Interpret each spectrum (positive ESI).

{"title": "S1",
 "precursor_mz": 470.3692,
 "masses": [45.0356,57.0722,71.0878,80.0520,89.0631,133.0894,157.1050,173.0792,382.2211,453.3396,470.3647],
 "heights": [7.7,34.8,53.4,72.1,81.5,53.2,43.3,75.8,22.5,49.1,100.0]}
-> Ion formula probably C23H52NO8+. Retention 409 s.

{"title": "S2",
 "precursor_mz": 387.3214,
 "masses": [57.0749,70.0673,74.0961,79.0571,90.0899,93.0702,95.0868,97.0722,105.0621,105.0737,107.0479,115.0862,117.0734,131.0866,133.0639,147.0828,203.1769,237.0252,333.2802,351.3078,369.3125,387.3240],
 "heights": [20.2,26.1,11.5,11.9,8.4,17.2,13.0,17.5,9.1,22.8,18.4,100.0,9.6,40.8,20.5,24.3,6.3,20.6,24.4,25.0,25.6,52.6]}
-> Likely formula C21H42N2O4 ([M+H]+, ion C21H43N2O4+). (p = 0.72). Retention 415 s.
Annotated peaks: 387.3240 C21H43N2O4+ precursor; 369.3125 C21H41N2O3+ (loss of H2O); 203.1769 C10H23N2O2+; 133.0639 C9H9O+; 131.0866 C10H11+; 115.0862 C5H11N2O+; 107.0479 C7H7O+; 95.0868 C7H11+; 93.0702 C7H9+; 74.0961 C4H12N+

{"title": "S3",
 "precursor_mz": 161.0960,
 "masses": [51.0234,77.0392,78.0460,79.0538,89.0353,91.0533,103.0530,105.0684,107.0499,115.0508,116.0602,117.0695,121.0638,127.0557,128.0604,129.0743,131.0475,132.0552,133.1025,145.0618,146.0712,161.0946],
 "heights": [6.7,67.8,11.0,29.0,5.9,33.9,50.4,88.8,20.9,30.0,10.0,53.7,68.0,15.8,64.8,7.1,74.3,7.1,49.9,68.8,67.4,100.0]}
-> The ion is C11H13O+. Retention 406 s.

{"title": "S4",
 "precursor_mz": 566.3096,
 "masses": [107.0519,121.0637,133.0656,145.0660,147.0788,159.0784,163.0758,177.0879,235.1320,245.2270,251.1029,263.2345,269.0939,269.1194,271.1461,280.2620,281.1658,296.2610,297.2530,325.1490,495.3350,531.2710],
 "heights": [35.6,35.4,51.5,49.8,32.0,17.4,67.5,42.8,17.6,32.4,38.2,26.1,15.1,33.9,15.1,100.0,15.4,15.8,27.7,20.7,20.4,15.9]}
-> Precursor loses H2O + NH3 to 531.2710. Ranked ion formulas (unconfirmed): C28H49NNaO7S+, score 0.10. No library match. Retention 411 s.

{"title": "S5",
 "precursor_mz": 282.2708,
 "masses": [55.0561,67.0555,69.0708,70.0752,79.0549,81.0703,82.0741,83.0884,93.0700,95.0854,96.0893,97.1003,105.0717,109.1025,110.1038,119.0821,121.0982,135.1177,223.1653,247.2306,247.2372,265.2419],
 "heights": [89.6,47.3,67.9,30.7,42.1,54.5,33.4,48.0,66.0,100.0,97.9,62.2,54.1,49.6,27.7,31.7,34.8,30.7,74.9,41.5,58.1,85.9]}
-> Ion formula probably C18H34NO+. The selected precursor is its M+2 isotope peak. Retention 408 s.

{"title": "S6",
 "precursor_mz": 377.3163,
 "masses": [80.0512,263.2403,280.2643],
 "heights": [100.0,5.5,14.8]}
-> Ion formula probably C23H41N2O2+. This scan alone may not settle the call. (p = 0.89). Retention 407 s.
Annotated peaks: 280.2643 C18H34NO+ (loss of C5H7NO); 80.0512 C5H6N+

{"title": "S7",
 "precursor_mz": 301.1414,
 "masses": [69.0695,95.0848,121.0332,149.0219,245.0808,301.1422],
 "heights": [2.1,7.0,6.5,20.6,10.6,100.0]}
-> [M+Na]+ of C16H22O4; a weak lead is Dibutyl phthalate, CCCCOC(=O)c1ccccc1C(=O)OCCCC or something close to it. Class: Benzene and substituted derivatives. (p = 0.66). Retention 418 s.
Annotated peaks: 301.1422 C16H22NaO4+ precursor; 245.0808 C12H14NaO4+ (loss of C4H8); 149.0219 C6H6NaO3+; 69.0695 C5H9+
Ranked candidates for C16H22O4 [M+Na]+: Dibutyl phthalate, CCCCOC(=O)c1ccccc1C(=O)OCCCC: 0.66; Dibutyl terephthalate, CCCCOC(=O)c1ccc(C(=O)OCCCC)cc1: 0.11; Diisobutyl phthalate, CC(C)COC(=O)c1ccccc1C(=O)OCC(C)C: 0.05; bis(2-methylpropyl) benzene-1,4-dicarboxylate, CC(C)COC(=O)c1ccc(C(=O)OCC(C)C)cc1: 0.03; something else: 0.15

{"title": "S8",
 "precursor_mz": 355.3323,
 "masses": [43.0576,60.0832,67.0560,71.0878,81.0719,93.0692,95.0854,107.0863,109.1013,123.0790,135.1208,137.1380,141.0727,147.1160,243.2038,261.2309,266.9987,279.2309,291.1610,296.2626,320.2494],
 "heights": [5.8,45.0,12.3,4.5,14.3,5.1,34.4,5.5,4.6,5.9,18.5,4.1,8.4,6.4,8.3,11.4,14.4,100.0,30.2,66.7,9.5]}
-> Ion formula probably C21H43N2O2+. Much of the strong signal is not assigned to this ion. Retention 408 s.

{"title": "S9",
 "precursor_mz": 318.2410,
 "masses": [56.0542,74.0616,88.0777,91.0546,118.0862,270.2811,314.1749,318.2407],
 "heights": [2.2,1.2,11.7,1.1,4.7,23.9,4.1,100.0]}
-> The ion is C18H33NNaO2+. Another ion of the same compound would help confirm this. Retention 405 s.

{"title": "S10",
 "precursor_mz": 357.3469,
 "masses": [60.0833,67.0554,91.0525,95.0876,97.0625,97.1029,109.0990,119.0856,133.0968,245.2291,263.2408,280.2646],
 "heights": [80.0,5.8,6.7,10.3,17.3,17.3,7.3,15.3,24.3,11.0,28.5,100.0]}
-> Ion formula probably C21H45N2O2+. (p = 0.83). Retention 407 s.
Annotated peaks: 280.2646 C18H34NO+ (loss of C3H11NO); 133.0968 C5H13N2O2+; 119.0856 C9H11+; 97.1029 C7H13+; 67.0554 C5H7+

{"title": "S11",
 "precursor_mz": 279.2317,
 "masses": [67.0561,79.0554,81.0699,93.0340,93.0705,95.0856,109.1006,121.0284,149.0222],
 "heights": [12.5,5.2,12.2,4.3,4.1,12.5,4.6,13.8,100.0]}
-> The ion is C18H31O2+. Much of the strong signal is not assigned to this ion. Retention 409 s.

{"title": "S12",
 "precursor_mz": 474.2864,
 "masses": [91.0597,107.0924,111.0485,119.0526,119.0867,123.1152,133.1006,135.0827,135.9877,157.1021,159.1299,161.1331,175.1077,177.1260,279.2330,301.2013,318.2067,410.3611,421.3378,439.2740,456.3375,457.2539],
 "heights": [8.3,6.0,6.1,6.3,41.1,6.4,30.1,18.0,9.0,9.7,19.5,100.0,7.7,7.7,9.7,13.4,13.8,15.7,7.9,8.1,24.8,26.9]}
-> Ion formula probably C27H40NO6+. (p = 0.60). Retention 411 s.
Annotated peaks: 318.2067 C19H28NO3+; 301.2013 C16H29O5+; 279.2330 C18H31O2+; 177.1260 C12H17O+; 161.1331 C12H17+; 157.1021 C12H13+; 135.9877 C2H2NO6+; 133.1006 C10H13+; 119.0867 C9H11+

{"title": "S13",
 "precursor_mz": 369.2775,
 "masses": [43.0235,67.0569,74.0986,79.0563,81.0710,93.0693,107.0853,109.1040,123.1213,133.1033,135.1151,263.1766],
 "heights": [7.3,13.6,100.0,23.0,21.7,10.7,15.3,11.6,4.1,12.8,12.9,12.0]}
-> Ion formula probably C25H37O2+. This scan alone may not settle the call. Much of the strong signal is not assigned to this ion. Retention 419 s.

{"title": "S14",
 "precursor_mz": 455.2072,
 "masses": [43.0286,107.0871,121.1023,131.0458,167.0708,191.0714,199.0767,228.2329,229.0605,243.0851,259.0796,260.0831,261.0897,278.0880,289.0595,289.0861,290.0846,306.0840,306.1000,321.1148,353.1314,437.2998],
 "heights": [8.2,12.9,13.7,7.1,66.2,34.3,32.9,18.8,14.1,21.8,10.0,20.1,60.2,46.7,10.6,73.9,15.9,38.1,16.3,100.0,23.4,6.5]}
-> Ion formula probably C26H31O7+. This scan alone may not settle the call. (p = 0.78). Retention 414 s.
Annotated peaks: 321.1148 C20H17O4+; 261.0897 C18H13O2+; 259.0796 C11H15O7+; 243.0851 C11H15O6+; 199.0767 C13H11O2+; 191.0714 C11H11O3+; 167.0708 C9H11O3+; 121.1023 C9H13+; 107.0871 C8H11+

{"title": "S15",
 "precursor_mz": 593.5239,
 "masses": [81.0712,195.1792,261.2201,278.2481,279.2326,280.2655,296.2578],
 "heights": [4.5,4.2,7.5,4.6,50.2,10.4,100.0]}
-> Ranked ion formulas (unconfirmed): C36H69N2O4+, score 0.26. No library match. Retention 405 s.

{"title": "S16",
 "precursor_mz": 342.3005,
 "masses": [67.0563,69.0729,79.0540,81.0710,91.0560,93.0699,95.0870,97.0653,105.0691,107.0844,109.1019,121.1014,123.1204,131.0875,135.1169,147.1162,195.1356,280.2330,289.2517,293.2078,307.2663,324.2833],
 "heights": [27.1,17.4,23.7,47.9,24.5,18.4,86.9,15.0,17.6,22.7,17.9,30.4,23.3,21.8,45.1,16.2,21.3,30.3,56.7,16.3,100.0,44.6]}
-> The ion is C20H40NO3+. This scan alone may not settle the call. (p = 0.91). Retention 416 s.
Annotated peaks: 307.2663 C20H35O2+ (loss of H2O + NH3); 289.2517 C20H33O+ (loss of 2 H2O + NH3); 147.1162 C11H15+; 135.1169 C10H15+; 121.1014 C9H13+; 109.1019 C8H13+; 107.0844 C8H11+; 105.0691 C8H9+; 97.0653 C6H9O+; 95.0870 C7H11+; 93.0699 C7H9+; 81.0710 C6H9+; 79.0540 C6H7+

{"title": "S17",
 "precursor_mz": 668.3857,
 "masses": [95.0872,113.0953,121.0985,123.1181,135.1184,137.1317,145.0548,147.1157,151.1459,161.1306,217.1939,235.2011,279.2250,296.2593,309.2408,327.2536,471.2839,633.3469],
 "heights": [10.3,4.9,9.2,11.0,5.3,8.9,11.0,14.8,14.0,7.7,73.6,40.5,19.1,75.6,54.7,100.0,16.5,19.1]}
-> Precursor loses H2O + NH3 to 633.3469. By mass alone: 135.1184 C10H15+, 123.1181 C9H15+, 95.0872 C7H11+. No formula scored well. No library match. Retention 414 s.

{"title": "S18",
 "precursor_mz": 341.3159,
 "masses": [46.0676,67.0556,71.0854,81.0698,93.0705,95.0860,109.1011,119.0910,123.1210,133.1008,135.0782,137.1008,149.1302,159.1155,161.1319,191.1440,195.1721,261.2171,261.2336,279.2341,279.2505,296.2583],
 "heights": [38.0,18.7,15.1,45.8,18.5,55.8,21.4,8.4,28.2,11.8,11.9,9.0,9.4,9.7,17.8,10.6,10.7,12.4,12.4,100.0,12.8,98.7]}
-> Ion formula probably C20H41N2O2+. This scan alone may not settle the call. (p = 0.75). Retention 409 s.
Annotated peaks: 296.2583 C18H34NO2+ (loss of C2H7N); 261.2336 C17H29N2+ (loss of C3H12O2); 161.1319 C12H17+; 149.1302 C6H17N2O2+; 133.1008 C10H13+; 109.1011 C8H13+; 95.0860 C7H11+; 93.0705 C7H9+; 81.0698 C6H9+; 71.0854 C5H11+; 67.0556 C5H7+
Ranked candidates for C20H40N2O2 [M+H]+: CC(C)CCC(CC(=O)NCCCN(C)C)C1CCOC(C)(C)C1: 0.13; something else: 0.87

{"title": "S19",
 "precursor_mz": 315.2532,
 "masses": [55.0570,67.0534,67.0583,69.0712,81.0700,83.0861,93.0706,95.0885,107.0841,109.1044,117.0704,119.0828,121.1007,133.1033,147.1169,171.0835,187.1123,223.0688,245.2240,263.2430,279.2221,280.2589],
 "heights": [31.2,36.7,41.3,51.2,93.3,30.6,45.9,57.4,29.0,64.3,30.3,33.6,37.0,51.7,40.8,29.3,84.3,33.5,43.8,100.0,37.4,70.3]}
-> The ion is C18H35O4+. Much of the strong signal is not assigned to this ion. Retention 416 s.

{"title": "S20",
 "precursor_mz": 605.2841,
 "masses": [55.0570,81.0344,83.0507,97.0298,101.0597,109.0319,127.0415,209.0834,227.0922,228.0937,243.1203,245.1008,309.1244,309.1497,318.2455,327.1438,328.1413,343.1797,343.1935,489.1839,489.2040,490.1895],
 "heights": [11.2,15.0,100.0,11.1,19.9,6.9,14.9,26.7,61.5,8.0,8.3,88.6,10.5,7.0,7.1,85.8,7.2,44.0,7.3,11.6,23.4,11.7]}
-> By mass alone: 97.0298 C5H5O2+, 83.0507 C5H7O+. No formula scored well. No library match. Retention 416 s.

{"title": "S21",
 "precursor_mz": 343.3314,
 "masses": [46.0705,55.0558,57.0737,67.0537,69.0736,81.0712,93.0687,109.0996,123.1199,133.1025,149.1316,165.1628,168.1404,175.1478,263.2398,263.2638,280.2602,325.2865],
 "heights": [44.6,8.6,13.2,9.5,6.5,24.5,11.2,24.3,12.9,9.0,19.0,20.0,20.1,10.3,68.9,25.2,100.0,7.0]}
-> By mass alone: 81.0712 C6H9+, 55.0558 C4H7+. No formula scored well. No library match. Retention 406 s.

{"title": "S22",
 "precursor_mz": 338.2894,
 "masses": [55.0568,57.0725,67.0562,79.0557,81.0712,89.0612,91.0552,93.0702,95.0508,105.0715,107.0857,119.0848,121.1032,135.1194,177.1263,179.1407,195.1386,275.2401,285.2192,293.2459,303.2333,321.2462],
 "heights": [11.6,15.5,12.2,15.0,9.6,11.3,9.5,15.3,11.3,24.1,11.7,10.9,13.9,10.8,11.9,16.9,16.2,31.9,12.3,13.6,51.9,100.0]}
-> Ion formula probably C17H40NO5+. This spectrum alone may not be enough to confirm it. Much of the strong signal is not assigned to this ion. Retention 410 s.

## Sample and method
Source given for the study: unidentified soil organisms
Acquired on: TripleTOF 5600
Method: positive mode, TripleTOF 5600
Material: soil
Project: Nitrogen deposition soil samples
MassIVE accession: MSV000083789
